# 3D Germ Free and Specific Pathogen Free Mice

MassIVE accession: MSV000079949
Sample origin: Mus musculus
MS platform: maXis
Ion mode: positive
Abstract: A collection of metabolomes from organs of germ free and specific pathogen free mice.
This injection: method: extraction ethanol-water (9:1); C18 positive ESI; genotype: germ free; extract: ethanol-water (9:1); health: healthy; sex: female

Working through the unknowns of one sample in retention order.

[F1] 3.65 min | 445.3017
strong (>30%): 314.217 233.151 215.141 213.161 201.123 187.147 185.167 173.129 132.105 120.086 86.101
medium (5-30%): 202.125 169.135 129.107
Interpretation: Tentative composition C21H41N4O6+.

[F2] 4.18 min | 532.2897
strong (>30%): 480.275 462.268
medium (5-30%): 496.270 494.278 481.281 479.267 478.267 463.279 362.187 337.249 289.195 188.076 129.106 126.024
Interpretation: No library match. No confident formula. Precursor loses 2 H2O to 496.270.

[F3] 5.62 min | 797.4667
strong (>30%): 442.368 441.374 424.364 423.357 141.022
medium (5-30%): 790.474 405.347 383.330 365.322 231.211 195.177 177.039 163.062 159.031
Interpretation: The ion is C42H69O14+. This scan alone may not settle the call. Much of the strong signal is not assigned to this ion.

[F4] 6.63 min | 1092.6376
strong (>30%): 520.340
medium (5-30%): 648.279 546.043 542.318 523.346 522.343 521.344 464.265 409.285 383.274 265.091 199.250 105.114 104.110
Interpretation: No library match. No confident formula. Fragments with one fitting formula: 105.114 C3H13N4+.

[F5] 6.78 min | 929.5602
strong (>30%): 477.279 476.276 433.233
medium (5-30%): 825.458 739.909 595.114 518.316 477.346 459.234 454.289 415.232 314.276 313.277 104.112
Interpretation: Tentative composition C42H88N2NaO14P2+. Another ion of the same compound would help confirm this.

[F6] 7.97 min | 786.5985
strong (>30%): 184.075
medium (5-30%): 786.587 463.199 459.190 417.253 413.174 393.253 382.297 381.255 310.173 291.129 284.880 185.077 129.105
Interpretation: Tentative composition C44H85NO8P+.
Fragment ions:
- 184.075 C12H10NO+
- 381.255 C22H38O3P+
- 382.297 C22H40NO4+
- 393.253 C23H38O3P+
- 417.253 C25H38O3P+

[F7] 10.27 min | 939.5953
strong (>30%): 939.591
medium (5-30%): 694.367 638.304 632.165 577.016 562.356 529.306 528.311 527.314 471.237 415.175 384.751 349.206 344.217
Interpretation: Tentative composition C56H84NaO10+. The call may need more than this one scan.

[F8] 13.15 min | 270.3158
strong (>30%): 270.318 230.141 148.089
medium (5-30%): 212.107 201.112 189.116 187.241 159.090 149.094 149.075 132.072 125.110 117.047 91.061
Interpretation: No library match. No confident formula.
